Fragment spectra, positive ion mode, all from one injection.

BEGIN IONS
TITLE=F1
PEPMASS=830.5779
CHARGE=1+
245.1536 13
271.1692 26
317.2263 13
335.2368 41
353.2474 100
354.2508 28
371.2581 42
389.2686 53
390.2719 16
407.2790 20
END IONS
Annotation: [2M+NH4]+ of C24H38O5; probably 3-Dehydrocholic acid, CC(CCC(=O)O)C1CCC2C3C(O)CC4CC(=O)CCC4(C)C3CC(O)C12C or a near isomer. Another ion of the same compound would help confirm this. Confidence 0.75. Eluted at 4.0 min.
Fragment ions: 407.2790 C24H39O5+ | 389.2686 C24H37O4+ | 371.2581 C24H35O3+ | 353.2474 C24H33O2+ | 335.2368 C24H31O+ | 317.2263 C24H29+ | 271.1692 C18H23O2+ | 245.1536 C16H21O2+

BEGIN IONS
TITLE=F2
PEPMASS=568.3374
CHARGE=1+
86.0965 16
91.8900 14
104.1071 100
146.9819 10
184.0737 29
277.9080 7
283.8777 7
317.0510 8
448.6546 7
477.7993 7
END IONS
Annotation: Ion formula probably C28H52NNaO7P+. Likely class: Glycerophospholipids. Confidence 0.77. Eluted at 5.3 min.
Fragment ions: 146.9819 C2H5NaO4P+ | 104.1071 C5H14NO+ | 86.0965 C5H12N+

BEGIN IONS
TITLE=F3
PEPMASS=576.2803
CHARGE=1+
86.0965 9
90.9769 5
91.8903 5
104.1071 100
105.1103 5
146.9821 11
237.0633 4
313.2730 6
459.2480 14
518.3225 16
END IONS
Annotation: Fragments with one fitting formula: 104.1071 C5H14NO+, 86.0965 C5H12N+. Often a marker: 104.1071 (choline); isomers are possible. No formula scored well. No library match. Eluted at 5.2 min.

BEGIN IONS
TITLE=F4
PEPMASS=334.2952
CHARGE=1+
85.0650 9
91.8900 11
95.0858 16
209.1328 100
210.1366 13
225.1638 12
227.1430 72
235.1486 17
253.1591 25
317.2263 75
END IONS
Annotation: Fragments with one fitting formula: 95.0858 C7H11+, 85.0650 C5H9O+. No formula scored well. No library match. Eluted at 4.0 min.

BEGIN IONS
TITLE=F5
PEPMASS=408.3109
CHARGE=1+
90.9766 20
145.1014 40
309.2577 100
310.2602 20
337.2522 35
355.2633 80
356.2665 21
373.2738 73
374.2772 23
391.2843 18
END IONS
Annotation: [M+NH4]+ of C24H38O4; best candidate, uncertain: 12-Ketolithocholic acid, CC(CCC(=O)O)C1CCC2C3CCC4CC(O)CCC4(C)C3CC(=O)C12C. Likely class: Steroids and steroid derivatives. Confidence 0.57. Eluted at 4.7 min.
Fragment ions: 391.2843 C24H39O4+ loss of NH3 | 373.2738 C24H37O3+ loss of H2O + NH3 | 355.2633 C24H35O2+ loss of 2 H2O + NH3 | 337.2522 C24H33O+ loss of H9NO3 | 309.2577 C23H33+ loss of CH9NO4 | 145.1014 C11H13+
Candidates for C24H38O4 [M+NH4]+, with the chance of each: 12-Ketolithocholic acid, CC(CCC(=O)O)C1CCC2C3CCC4CC(O)CCC4(C)C3CC(=O)C12C 0.57 | 7beta-Hydroxy-12-oxo-5beta-cholan-24-oic Acid, CC(CCC(=O)O)C1CCC2C3C(O)CC4CCCCC4(C)C3CC(=O)C12C 0.07 | 3a,7k-chenodeoxy-cholic-acid, CC(CCC(=O)O)C1CCC2C3C(=O)CC4CC(O)CCC4(C)C3CCC12C 0.06 | something else 0.30

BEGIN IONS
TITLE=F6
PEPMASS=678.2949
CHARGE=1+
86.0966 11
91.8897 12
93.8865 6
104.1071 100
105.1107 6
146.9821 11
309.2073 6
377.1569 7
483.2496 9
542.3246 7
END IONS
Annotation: Fragments with one fitting formula: 104.1071 C5H14NO+, 86.0966 C5H12N+. Often a marker: 104.1071 (choline); isomers are possible. Tentative formulas, best first: C34H48NO11S+ (score 0.37, explains 52%). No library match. Eluted at 5.1 min.

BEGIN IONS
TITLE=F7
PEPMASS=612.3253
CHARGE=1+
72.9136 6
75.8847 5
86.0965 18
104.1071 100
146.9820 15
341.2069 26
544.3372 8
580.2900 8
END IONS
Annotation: Fragments with one fitting formula: 104.1071 C5H14NO+, 86.0965 C5H12N+. Often a marker: 104.1071 (choline), 86.0965 (leucine or isoleucine immonium); isomers are possible. No formula scored well. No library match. Eluted at 5.4 min.

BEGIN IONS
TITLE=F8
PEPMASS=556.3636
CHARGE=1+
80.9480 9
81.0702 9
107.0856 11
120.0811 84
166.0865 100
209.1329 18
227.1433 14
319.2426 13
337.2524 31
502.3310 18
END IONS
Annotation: [M+H]+ of C33H49NO6; best candidate, uncertain: Phe-CA, CC(CCC(=O)NC(Cc1ccccc1)C(=O)O)C1CCC2C3C(O)CC4CC(O)CCC4(C)C3CC(O)C12C. Confidence 0.50. Eluted at 4.5 min.
Fragment ions: 502.3310 C33H44NO3+ loss of 3 H2O | 337.2524 C24H33O+ | 319.2426 C24H31+ | 227.1433 C16H19O+ | 209.1329 C16H17+ | 166.0865 C9H12NO2+ | 120.0811 C8H10N+ | 107.0856 C8H11+ | 81.0702 C6H9+
Candidates for C33H49NO6 [M+H]+, with the chance of each: Phe-CA, CC(CCC(=O)NC(Cc1ccccc1)C(=O)O)C1CCC2C3C(O)CC4CC(O)CCC4(C)C3CC(O)C12C 0.50 | something else 0.50

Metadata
Source: Mus musculus
Instrument: Q Exactive
Sample: material: feces
Dataset: Mono-Colonized GF Reporter Mice
MassIVE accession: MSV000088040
